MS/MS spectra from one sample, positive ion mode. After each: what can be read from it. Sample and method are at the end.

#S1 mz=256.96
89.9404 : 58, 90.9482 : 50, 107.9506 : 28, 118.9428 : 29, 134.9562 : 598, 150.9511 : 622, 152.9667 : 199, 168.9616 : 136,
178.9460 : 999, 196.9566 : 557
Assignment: Reads as inorganic or metal-containing ion. Observed at 0.8 min.

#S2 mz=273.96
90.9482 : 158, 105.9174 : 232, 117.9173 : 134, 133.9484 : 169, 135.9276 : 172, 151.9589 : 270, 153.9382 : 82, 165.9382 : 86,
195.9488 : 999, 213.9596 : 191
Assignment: Reads as inorganic or metal-containing ion. Observed at 0.8 min.

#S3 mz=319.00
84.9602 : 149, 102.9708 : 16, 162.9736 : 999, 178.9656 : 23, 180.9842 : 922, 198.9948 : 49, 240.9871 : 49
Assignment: Reads as inorganic or metal-containing ion. Observed at 0.8 min.

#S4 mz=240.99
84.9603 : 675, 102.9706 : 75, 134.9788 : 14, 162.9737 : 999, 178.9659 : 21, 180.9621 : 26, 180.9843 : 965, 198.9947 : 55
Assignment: Reads as inorganic or metal-containing ion. Observed at 0.9 min.

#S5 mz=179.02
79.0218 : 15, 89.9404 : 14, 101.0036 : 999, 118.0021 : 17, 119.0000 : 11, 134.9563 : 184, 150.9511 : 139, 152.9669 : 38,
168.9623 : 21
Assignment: Reads as inorganic or metal-containing ion. Observed at 0.9 min.

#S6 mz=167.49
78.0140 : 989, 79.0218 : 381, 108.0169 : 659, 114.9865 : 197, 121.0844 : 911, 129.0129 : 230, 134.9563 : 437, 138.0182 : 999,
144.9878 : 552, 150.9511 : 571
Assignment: No confident formula. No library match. Observed at 0.9 min.

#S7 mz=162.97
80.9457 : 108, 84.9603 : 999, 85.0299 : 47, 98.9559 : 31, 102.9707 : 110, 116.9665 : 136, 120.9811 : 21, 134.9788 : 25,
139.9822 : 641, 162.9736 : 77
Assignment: Reads as inorganic or metal-containing ion. Observed at 0.9 min.

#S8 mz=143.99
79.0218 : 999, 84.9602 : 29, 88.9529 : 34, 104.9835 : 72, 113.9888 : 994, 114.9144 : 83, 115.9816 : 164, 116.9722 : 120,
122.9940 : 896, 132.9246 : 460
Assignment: Reads as inorganic or metal-containing ion. A better scan would help confirm this. Observed at 0.9 min.

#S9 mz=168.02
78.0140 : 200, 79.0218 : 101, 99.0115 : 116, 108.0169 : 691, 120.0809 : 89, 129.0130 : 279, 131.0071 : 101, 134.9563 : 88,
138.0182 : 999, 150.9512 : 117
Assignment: No confident formula. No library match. Observed at 0.9 min.

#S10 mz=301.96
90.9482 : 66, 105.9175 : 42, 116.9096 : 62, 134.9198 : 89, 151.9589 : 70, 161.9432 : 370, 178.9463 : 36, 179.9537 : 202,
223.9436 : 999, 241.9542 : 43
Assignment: Reads as inorganic or metal-containing ion. Observed at 0.9 min.

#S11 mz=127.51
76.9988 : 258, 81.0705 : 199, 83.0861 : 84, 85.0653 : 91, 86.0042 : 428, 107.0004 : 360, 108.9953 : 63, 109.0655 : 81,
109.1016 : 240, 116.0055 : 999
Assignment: No confident formula. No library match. Observed at 0.9 min.

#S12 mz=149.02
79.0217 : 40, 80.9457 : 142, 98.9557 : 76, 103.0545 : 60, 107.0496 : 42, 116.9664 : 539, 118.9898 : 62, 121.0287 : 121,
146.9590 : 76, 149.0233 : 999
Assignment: No confident formula. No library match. Observed at 0.9 min.

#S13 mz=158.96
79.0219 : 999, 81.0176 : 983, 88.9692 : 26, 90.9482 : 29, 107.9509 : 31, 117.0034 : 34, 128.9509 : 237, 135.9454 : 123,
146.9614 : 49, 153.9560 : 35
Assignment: Reads as inorganic or metal-containing ion. Observed at 0.9 min.

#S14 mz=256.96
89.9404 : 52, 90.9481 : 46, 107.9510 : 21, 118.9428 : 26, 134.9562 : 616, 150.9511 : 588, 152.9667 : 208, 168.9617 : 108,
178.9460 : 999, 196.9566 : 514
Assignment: Reads as inorganic or metal-containing ion. Observed at 0.9 min.

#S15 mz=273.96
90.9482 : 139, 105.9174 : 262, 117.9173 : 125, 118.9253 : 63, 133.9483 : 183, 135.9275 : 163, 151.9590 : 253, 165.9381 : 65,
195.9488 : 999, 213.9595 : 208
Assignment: Reads as inorganic or metal-containing ion. Observed at 0.9 min.

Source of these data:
Instrument: Q Exactive
Sample: material: mixture of 137 standard compounds; method: Q Exactive; dose: 1 uM; run type: standard
Project: 137 Standarts QE No Background
